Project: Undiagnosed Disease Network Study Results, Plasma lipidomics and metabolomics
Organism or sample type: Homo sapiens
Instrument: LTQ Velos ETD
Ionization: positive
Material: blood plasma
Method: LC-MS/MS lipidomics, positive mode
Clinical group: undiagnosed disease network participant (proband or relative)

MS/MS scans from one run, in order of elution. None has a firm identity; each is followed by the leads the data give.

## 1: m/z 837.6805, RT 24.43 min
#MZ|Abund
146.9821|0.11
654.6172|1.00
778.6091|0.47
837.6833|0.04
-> Likely the lipid SM 42:1;O2 (C47H95N2O6P, [M+Na]+). (p = 0.83).
Peak formulas, by exact mass: 146.9821 C2H5NaO4P+ | 778.6091 C44H86NNaO6P+ | 837.6833 precursor

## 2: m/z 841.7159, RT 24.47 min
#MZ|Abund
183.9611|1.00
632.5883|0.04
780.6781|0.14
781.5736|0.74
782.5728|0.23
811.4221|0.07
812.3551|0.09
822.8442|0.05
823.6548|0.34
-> Best ion formula, uncertain: C49H98N2O6P+. This scan alone may not settle the call. Much of the strong signal is not assigned to this ion.

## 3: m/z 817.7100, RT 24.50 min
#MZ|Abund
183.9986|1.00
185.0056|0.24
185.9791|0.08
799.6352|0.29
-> Best ion formula, uncertain: C47H96N2O6P+. The selected precursor is its M+2 isotope peak.

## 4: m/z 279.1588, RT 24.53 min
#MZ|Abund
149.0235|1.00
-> Ion C16H23O4+, likely [M+H]+ of C16H22O4; structure open. (p = 0.85).
Peak formulas, by exact mass: 149.0235 C8H5O3+
Chance of each structure for C16H22O4 [M+H]+: Dibutyl phthalate, CCCCOC(=O)c1ccccc1C(=O)OCCCC 0.27 | Diisobutyl phthalate, CC(C)COC(=O)c1ccccc1C(=O)OCC(C)C 0.07 | Octyl hydrogen phthalate, CCCCCCCCOC(=O)c1ccccc1C(=O)O 0.06 | other 0.60

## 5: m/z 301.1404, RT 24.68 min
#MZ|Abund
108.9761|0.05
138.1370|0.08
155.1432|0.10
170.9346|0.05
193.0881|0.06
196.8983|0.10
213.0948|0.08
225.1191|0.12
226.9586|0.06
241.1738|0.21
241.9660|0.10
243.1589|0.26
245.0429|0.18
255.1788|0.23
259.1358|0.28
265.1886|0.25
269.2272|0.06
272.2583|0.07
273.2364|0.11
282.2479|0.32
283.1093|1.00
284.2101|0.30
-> Best ion formula, uncertain: C16H22NaO4+. This ion alone may not settle the call. Much of the strong signal is not assigned to this ion.

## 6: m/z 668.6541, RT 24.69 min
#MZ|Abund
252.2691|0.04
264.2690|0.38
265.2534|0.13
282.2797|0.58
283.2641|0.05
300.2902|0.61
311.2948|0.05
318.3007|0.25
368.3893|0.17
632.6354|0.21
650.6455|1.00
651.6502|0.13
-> Likely the lipid Cer 42:0;O3 (C42H85NO4, [M+H]+). (p = 0.71).
Peak formulas, by exact mass: 252.2691 C17H34N+ | 264.2690 C18H34N+ | 265.2534 C18H33O+ | 282.2797 C18H36NO+ | 283.2641 C18H35O2+ | 300.2902 C18H38NO2+ | 311.2948 C20H39O2+ | 318.3007 C18H40NO3+ | 368.3893 C24H50NO+ | 632.6354 C42H82NO2+ | 650.6455 C42H84NO3+

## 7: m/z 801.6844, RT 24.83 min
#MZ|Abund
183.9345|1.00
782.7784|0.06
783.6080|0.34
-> Best ion formula, uncertain: C46H94N2O6P+. Much of the strong signal is not assigned to this ion.

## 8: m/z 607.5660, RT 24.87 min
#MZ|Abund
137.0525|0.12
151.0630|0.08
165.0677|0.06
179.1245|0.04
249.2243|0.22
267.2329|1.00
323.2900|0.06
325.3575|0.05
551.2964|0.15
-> Ion formula C39H75O4+; adduct and structure open. Class: Glycerolipids. This scan alone may not settle the call. (p = 0.98).
Peak formulas, by exact mass: 267.2329 C17H31O2+

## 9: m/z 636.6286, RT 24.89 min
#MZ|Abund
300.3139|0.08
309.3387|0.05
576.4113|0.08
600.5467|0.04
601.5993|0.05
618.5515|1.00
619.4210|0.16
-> Best ion formula, uncertain: C41H82NO3+. This scan alone may not settle the call. Much of the strong signal is not assigned to this ion.

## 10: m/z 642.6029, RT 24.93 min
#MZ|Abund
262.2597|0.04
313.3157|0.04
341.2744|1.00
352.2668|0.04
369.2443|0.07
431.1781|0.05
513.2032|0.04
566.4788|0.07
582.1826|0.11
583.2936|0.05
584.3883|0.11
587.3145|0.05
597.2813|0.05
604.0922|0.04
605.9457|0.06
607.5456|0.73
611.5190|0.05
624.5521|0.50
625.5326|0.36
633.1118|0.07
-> Best ion formula, uncertain: C39H80NO5+.

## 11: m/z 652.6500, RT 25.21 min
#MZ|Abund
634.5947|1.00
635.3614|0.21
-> Best ion formula, uncertain: C42H84NO3+. The selected precursor is its M+2 isotope peak.

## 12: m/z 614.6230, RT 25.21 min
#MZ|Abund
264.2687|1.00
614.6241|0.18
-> Tentatively the lipid Cer 42:1;O2 (C42H83NO3, [M+H-2H2O]+). (p = 0.59).
Peak formulas, by exact mass: 264.2687 C18H34N+ | 614.6241 precursor

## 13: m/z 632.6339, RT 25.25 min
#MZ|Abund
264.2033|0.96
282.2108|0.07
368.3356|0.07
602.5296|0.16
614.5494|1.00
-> Ion formula C42H82NO2+; adduct and structure open. This scan alone may not settle the call. Much of the strong signal is not assigned to this ion.

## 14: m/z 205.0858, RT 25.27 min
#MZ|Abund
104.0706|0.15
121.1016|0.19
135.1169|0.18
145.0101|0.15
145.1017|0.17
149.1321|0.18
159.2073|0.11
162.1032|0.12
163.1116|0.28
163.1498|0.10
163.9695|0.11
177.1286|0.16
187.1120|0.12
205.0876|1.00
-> Best ion formula, uncertain: C12H13O3+. This scan alone may not settle the call.

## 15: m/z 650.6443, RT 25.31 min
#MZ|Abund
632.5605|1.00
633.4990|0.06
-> Best ion formula, uncertain: C42H84NO3+. This ion alone may not settle the call. Much of the strong signal is not assigned to this ion.

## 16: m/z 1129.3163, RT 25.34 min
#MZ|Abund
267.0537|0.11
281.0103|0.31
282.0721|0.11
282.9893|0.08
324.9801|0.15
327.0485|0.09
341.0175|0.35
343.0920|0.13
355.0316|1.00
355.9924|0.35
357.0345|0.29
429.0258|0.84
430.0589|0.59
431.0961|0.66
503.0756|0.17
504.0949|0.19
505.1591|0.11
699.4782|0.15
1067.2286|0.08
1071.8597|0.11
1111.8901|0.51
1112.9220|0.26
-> Likely siloxane background ion. This scan alone may not settle the call. (p = 0.93)

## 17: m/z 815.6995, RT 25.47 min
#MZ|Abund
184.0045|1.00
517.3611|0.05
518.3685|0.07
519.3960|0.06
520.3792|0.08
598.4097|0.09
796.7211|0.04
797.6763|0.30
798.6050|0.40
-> Best ion formula, uncertain: C47H96N2O6P+.

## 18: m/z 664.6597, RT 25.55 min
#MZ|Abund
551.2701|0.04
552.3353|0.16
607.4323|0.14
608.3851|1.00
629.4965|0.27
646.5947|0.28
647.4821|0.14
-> Best ion formula, uncertain: C43H86NO3+. This scan alone may not settle the call. Much of the strong signal is not assigned to this ion.

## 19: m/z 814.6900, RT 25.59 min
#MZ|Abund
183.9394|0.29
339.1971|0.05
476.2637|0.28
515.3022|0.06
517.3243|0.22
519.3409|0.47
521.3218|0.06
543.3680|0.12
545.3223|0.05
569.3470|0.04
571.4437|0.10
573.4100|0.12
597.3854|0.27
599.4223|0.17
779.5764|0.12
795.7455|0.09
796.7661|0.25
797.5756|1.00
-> Best ion formula, uncertain: C51H92NO6+. This scan alone may not settle the call. Much of the strong signal is not assigned to this ion.

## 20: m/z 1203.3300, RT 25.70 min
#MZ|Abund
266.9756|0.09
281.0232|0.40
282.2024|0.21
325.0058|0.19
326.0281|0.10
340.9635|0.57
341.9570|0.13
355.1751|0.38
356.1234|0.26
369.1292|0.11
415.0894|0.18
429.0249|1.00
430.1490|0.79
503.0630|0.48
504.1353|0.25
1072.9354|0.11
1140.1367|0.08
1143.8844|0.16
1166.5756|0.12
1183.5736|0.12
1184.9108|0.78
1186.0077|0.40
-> Likely siloxane background ion. This scan alone may not settle the call. (p = 0.90)

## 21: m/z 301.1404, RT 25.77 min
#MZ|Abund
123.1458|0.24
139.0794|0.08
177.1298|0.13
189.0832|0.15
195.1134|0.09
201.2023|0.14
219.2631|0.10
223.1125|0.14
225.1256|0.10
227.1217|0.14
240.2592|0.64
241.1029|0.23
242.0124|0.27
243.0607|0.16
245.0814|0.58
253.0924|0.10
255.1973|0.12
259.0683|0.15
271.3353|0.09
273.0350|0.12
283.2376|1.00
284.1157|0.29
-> Best ion formula, uncertain: C16H22NaO4+. This scan alone may not settle the call. Much of the strong signal is not assigned to this ion.

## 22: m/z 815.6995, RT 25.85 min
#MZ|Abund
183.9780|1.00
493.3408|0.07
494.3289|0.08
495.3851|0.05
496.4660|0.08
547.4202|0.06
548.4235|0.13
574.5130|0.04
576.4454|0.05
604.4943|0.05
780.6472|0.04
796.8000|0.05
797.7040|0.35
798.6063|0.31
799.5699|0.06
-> Best ion formula, uncertain: C47H96N2O6P+.
